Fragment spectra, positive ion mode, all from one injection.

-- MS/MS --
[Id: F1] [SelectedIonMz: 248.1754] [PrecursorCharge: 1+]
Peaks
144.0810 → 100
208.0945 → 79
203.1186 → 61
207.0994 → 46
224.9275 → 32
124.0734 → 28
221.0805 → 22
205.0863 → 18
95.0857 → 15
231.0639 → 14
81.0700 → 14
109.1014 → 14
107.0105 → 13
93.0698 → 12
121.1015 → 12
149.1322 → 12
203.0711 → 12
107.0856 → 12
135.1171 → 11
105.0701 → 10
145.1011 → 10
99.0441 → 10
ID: Neutral losses: C2H7N to 203.1186. By mass alone: 149.1322 C11H17+, 145.1011 C11H13+, 144.0810 C10H10N+, 135.1171 C10H15+, 121.1015 C9H13+, 109.1014 C8H13+, 107.0856 C8H11+, 105.0701 C8H9+, 95.0857 C7H11+, 93.0698 C7H9+, 81.0700 C6H9+. RT 26 s.

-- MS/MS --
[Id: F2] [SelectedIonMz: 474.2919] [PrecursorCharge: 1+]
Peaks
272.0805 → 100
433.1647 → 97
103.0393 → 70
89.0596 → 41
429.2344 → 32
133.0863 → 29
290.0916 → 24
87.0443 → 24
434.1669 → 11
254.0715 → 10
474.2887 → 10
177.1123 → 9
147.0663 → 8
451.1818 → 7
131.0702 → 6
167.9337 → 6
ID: Ion formula C20H44NO11+; adduct and structure open. A better scan would help confirm this. Much of the strong signal is not assigned to this ion. RT 176 s.

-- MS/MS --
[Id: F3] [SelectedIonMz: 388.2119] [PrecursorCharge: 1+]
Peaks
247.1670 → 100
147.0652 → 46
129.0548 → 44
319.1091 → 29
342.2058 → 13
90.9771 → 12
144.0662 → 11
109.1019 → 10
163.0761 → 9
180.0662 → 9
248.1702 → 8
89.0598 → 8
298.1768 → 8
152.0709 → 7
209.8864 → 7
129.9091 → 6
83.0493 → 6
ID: Neutral losses: CH2O2 to 342.2058. By mass alone: 152.0709 C8H10NO2+, 147.0652 C6H11O4+, 144.0662 C6H10NO3+, 129.0548 C6H9O3+, 89.0598 C4H9O2+, 83.0493 C5H7O+. RT 187 s.

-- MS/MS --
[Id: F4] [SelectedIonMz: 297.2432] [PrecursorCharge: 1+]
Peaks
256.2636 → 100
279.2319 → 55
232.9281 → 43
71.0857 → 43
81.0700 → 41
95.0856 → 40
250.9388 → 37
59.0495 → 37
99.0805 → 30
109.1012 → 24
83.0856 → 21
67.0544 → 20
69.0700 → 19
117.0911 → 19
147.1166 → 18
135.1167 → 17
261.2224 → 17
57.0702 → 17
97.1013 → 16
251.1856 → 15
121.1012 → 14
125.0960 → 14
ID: Ion formula C18H33O3+; adduct and structure open. (p = 1.00). RT 191 s.
Fragment ions: 57.0702 C4H9+; 59.0495 C3H7O+; 67.0544 C5H7+; 69.0700 C5H9+; 71.0857 C5H11+; 81.0700 C6H9+; 83.0856 C6H11+; 95.0856 C7H11+; 97.1013 C7H13+; 99.0805 C6H11O+ (C12H22O2 lost); 109.1012 C8H13+ (C10H20O3 lost); 117.0911 C6H13O2+ (C12H20O lost); 121.1012 C9H13+ (C9H20O3 lost); 125.0960 C8H13O+ (C10H20O2 lost); 135.1167 C10H15+ (C8H18O3 lost); 147.1166 C11H15+ (C7H18O3 lost); 261.2224 C18H29O+ (2 H2O lost); 279.2319 C18H31O2+ (H2O lost)

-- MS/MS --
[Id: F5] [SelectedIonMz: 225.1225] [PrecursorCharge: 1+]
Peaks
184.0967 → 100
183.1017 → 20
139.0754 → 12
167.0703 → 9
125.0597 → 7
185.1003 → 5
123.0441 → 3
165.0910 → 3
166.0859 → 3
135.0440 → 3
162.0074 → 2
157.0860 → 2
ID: Tentative composition C11H17N2O3+. (p = 0.51). RT 296 s.
Fragment ions: 125.0597 C7H9O2+ (C4H8N2O lost); 139.0754 C8H11O2+ (C3H6N2O lost); 167.0703 C9H11O3+ (C2H6N2 lost); 183.1017 C10H15O3+ (CH2N2 lost); 184.0967 C9H14NO3+ (C2H3N lost)

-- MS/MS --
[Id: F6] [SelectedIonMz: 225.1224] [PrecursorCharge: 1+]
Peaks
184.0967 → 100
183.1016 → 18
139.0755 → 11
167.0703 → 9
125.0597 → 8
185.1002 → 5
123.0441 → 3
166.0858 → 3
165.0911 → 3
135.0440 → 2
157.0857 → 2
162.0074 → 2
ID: Tentative composition C11H17N2O3+. (p = 0.51). RT 320 s.
Fragment ions: 125.0597 C7H9O2+ (C4H8N2O lost); 139.0755 C8H11O2+ (C3H6N2O lost); 167.0703 C9H11O3+ (C2H6N2 lost); 183.1016 C10H15O3+ (CH2N2 lost); 184.0967 C9H14NO3+ (C2H3N lost)

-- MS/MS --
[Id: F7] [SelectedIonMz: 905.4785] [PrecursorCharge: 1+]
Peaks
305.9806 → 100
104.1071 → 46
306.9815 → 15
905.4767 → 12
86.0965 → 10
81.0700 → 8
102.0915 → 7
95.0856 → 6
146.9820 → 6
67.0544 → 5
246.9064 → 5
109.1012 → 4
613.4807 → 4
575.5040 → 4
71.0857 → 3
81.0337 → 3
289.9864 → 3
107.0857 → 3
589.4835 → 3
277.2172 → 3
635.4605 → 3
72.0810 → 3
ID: By mass alone: 104.1071 C5H14NO+, 102.0915 C5H12NO+, 95.0856 C7H11+, 86.0965 C5H12N+, 81.0700 C6H9+, 67.0544 C5H7+. Possible markers: 104.1071 (choline). RT 545 s.

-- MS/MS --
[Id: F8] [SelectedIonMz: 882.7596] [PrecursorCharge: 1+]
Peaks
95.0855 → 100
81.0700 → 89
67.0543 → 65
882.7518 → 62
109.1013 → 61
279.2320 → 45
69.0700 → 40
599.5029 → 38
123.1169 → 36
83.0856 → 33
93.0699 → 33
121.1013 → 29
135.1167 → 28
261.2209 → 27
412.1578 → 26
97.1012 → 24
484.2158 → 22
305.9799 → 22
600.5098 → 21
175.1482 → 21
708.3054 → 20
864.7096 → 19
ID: Ion C56H100NO6+, likely [M+NH4]+ of C56H96O6; structure open. (p = 0.84). RT 586 s.
Fragment ions: 67.0543 C5H7+; 69.0700 C5H9+; 81.0700 C6H9+; 83.0856 C6H11+; 93.0699 C7H9+; 95.0855 C7H11+; 97.1012 C7H13+; 109.1013 C8H13+; 121.1013 C9H13+; 123.1169 C9H15+; 135.1167 C10H15+; 175.1482 C13H19+; 261.2209 C18H29O+; 279.2320 C18H31O2+; 599.5029 C39H67O4+; 600.5098 C39H68O4+•; 882.7518 precursor

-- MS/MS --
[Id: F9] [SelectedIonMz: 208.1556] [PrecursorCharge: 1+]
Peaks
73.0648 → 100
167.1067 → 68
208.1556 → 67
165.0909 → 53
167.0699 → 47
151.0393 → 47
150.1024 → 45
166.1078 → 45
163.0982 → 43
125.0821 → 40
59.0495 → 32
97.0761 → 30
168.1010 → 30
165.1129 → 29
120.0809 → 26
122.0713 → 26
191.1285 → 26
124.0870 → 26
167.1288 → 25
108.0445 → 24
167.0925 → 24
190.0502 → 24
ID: Ion formula C10H18N5+; adduct and structure open. This ion alone may not settle the call. (p = 0.97). RT 639 s.
Fragment ions: 97.0761 C5H9N2+ (C5H9N3 lost); 120.0809 C8H10N+ (C2H8N4 lost); 122.0713 C6H8N3+ (C4H10N2 lost); 124.0870 C6H10N3+ (C4H8N2 lost); 125.0821 C5H9N4+ (C5H9N lost); 150.1024 C8H12N3+ (C2H6N2 lost); 163.0982 C8H11N4+ (C2H7N lost); 165.1129 C8H13N4+ (C2H5N lost); 166.1078 C7H12N5+ (C3H6 lost); 167.1288 C8H15N4+ (C2H3N lost); 191.1285 C10H15N4+ (NH3 lost); 208.1556 precursor

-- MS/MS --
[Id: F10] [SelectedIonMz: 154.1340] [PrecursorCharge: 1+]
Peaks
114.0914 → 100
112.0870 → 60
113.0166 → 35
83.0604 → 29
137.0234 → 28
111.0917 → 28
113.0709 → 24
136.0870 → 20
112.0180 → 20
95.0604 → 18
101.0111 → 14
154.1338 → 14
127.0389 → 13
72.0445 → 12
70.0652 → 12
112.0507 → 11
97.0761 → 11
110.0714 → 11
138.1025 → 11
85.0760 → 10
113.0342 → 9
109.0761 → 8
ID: Ion C8H16N3+, likely [M+H]+ of C8H15N3; structure open. RT 652 s.

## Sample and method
Acquired on: Q Exactive
Study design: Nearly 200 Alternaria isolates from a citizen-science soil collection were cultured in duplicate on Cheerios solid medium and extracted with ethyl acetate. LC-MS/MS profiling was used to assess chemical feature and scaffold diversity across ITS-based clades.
Run type: blank
Method: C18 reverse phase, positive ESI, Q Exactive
Dataset: Chemical and Genetic Fungal Diversity
